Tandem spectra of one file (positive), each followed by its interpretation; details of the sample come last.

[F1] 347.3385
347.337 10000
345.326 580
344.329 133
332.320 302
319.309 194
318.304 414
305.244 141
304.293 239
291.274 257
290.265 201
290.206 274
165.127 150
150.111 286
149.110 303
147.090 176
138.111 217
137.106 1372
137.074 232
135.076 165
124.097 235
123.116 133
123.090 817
Losses from the precursor: C4H8 to 291.274. Small ions: 147.090 C9H11N2+, 137.106 C8H13N2+, 123.116 C9H15+. Formula: undetermined. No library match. Retention 9.2 min.

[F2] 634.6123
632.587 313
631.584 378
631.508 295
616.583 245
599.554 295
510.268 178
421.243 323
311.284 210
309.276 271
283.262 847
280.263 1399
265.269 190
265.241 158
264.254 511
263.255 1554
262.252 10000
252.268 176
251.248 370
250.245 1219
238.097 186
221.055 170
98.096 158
Tentatively the lipid Cer 41:2;O2 (C41H79NO3, [M+H]+). This scan alone may not settle the call. Confidence 0.58. Retention 11.3 min.
Peaks:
  262.252 = C18H32N+
  283.262 = C18H35O2+

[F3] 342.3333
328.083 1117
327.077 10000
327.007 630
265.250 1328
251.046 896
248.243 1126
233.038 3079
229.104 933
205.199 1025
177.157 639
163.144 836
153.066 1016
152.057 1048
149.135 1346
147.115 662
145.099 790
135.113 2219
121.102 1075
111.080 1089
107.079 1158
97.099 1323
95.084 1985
Small ions: 111.080 C7H11O+, 95.084 C7H11+. Formula: undetermined. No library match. Retention 13.9 min.

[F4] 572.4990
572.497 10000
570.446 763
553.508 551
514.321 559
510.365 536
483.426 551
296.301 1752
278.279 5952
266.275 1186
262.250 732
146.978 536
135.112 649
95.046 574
Ion formula probably C37H66NO3+. Retention 9.3 min.

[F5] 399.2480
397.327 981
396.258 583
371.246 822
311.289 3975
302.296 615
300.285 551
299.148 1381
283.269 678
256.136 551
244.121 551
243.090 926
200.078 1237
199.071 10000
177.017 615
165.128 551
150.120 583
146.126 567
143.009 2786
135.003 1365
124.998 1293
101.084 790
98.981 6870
[M+H]+ of C18H39O7P; probably Tri(butoxyethyl)phosphate, CCCCOCCOP(=O)(OCCOCCCC)OCCOCCCC or a near isomer. Class: Organic phosphoric acids and derivatives. Confidence 0.83. Retention 10.6 min.
Peaks:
  124.998 = C2H6O4P+
  143.009 = C2H8O5P+
  199.071 = C6H16O5P+
Chance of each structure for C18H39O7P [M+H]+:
  42% Tri(butoxyethyl)phosphate, CCCCOCCOP(=O)(OCCOCCCC)OCCOCCCC
  6% tris[1-(2-methylpropoxy)ethyl] phosphate, CC(C)COC(C)OP(=O)(OC(C)OCC(C)C)OC(C)OCC(C)C
  52% not listed

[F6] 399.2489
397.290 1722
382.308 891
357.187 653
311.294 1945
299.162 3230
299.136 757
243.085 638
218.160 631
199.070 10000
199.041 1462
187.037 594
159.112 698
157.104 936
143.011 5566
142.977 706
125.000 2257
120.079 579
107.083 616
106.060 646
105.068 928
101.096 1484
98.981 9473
Tentatively Tri(butoxyethyl)phosphate, CCCCOCCOP(=O)(OCCOCCCC)OCCOCCCC (C18H39O7P, [M+H]+). Retention 8.8 min.

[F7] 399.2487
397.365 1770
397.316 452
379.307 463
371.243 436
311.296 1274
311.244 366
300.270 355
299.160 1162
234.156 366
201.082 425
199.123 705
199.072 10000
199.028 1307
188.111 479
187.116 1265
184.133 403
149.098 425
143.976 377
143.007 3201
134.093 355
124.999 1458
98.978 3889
Tentatively Tri(butoxyethyl)phosphate, CCCCOCCOP(=O)(OCCOCCCC)OCCOCCCC or a related isomer (C18H39O7P, [M+H]+). Much of the strong signal is not assigned to this ion. Retention 9.5 min.

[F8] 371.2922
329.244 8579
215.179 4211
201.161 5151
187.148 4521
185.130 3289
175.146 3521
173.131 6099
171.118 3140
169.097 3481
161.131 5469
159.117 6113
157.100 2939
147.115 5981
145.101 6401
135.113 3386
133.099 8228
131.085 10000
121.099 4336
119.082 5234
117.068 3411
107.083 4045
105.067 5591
Losses from the precursor: C3H6 to 329.244. Small ions: 173.131 C13H17+, 161.131 C12H17+, 157.100 C12H13+, 147.115 C11H15+, 145.101 C11H13+, 131.085 C10H11+, 117.068 C9H9+. Formula: undetermined. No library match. Retention 8.2 min.

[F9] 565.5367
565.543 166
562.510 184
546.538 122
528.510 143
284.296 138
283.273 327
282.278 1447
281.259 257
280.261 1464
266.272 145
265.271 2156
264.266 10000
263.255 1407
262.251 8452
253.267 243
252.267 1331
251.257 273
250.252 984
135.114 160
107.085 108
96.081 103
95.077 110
Probably Cer 36:2;O2, C36H69NO3, as [M+H]+. The selected precursor is its M+1 isotope peak. Confidence 0.89. Retention 9.5 min.

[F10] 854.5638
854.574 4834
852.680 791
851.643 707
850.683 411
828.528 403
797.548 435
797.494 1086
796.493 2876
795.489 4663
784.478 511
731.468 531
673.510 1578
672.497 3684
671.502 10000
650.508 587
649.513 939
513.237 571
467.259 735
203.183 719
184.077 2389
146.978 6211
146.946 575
Ion formula probably C48H82NNaO8P+. This scan alone may not settle the call. Retention 11.3 min.

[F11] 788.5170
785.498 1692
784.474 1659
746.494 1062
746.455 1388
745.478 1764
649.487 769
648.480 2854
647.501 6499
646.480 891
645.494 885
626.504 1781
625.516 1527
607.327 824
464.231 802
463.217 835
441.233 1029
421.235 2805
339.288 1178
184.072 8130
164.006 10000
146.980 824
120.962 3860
Ion formula probably C45H75NO8P+. Retention 10.1 min.

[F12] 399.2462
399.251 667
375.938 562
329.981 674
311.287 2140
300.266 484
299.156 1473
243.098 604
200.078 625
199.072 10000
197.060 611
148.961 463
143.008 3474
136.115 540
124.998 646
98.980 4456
[M+H]+ of C18H39O7P; probably Tri(butoxyethyl)phosphate, CCCCOCCOP(=O)(OCCOCCCC)OCCOCCCC or a near isomer. Retention 11.6 min.

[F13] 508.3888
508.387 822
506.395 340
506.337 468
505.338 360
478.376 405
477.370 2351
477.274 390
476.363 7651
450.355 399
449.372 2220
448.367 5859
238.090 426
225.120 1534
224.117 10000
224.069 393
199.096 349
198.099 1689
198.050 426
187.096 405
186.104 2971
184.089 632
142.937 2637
Losses from the precursor: CH4O to 476.363, C2H4O2 to 448.367. Formula: undetermined. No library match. Retention 9.5 min.

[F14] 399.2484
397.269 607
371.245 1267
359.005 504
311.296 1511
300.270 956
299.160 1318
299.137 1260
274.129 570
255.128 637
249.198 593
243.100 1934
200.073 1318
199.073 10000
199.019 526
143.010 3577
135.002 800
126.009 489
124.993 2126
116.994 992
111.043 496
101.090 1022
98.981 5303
Ion formula probably C18H40O7P+. Retention 10.1 min.

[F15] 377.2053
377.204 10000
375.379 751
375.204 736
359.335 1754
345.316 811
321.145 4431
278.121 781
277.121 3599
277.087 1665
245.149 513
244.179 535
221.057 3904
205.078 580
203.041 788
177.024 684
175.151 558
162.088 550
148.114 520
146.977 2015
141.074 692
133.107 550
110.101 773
Ion formula probably C16H35NaO6P+. This scan alone may not settle the call. Retention 8.8 min.

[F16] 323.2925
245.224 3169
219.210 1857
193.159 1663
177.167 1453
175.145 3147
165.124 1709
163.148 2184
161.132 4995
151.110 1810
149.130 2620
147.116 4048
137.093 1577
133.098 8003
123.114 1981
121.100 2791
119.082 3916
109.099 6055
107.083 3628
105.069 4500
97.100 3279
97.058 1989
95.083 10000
Ion formula probably C21H39O2+. The call may need more than this one scan. Much of the strong signal is not assigned to this ion. Retention 7.6 min.

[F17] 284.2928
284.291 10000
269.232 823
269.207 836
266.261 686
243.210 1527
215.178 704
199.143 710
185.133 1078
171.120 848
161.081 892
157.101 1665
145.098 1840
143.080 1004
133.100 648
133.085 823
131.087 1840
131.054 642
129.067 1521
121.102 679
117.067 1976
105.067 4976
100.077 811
Ion formula probably C18H38NO+. Much of the strong signal is not assigned to this ion. Retention 8.3 min.

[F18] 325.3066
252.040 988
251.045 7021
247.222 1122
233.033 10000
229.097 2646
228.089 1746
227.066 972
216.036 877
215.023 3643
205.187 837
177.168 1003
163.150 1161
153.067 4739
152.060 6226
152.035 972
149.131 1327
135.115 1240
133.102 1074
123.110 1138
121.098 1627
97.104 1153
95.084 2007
Formula: undetermined. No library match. Retention 13.6 min.

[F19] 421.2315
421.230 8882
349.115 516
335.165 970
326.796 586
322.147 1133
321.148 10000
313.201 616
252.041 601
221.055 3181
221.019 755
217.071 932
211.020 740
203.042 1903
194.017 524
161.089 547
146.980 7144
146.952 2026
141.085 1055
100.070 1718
Ion formula C18H39NaO7P+; adduct and structure open. Retention 13.6 min.

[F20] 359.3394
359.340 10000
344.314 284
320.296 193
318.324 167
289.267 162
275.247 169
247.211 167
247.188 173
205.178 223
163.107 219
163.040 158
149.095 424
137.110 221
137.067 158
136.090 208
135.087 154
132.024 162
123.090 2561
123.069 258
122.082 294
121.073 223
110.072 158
Ion formula probably C24H43N2+. Confidence 0.53. Retention 9.0 min.
Peaks:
  122.082 = C7H10N2+•
  123.090 = C7H11N2+
  275.247 = C18H31N2+ loss of C6H12
  344.314 = C23H40N2+•
  359.340 = precursor

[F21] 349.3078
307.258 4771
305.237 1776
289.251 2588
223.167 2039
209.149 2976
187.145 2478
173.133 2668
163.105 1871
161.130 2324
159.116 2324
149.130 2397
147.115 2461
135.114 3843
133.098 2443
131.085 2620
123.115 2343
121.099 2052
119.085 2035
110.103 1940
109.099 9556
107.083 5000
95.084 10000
Small ions: 147.115 C11H15+, 131.085 C10H11+, 123.115 C9H15+, 119.085 C9H11+, 95.084 C7H11+. Formula: undetermined. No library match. Retention 8.6 min.

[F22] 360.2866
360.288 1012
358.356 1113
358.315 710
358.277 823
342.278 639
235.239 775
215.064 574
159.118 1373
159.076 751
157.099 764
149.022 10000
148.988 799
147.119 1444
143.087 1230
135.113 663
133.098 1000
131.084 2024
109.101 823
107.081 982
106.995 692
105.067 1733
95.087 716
Ion formula probably C23H38NO2+. Much of the strong signal is not assigned to this ion. Retention 7.9 min.

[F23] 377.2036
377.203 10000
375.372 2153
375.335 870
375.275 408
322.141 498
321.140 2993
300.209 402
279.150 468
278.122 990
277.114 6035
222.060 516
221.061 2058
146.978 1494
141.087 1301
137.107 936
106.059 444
C16H35NaO6P+; most likely C16H35O6P as [M+Na]+. No structure assigned. This scan alone may not settle the call. Confidence 0.80. Retention 10.0 min.
Peaks:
  141.087 = C6H14NaO2+
  277.114 = C10H23NaO5P+
  321.140 = C12H27NaO6P+ loss of C4H8
  377.203 = precursor
Chance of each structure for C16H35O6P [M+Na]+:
  16% CCCCOCCOP(=O)(OCCCC)OCCOCCCC (in silico)
  84% not listed

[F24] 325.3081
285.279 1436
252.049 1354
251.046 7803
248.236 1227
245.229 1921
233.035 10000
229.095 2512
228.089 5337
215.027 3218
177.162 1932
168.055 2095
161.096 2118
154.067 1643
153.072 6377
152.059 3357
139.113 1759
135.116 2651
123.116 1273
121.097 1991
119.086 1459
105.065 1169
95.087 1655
Small ions: 123.116 C9H15+. Formula: undetermined. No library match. Retention 13.1 min.

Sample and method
Source given for the study: animalia
Instrument: maXis
Preparation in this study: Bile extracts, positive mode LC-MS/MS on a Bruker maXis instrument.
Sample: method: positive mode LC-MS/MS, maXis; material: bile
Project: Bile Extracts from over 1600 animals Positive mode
Keywords: Bile Acids, Animals, Bile Salts
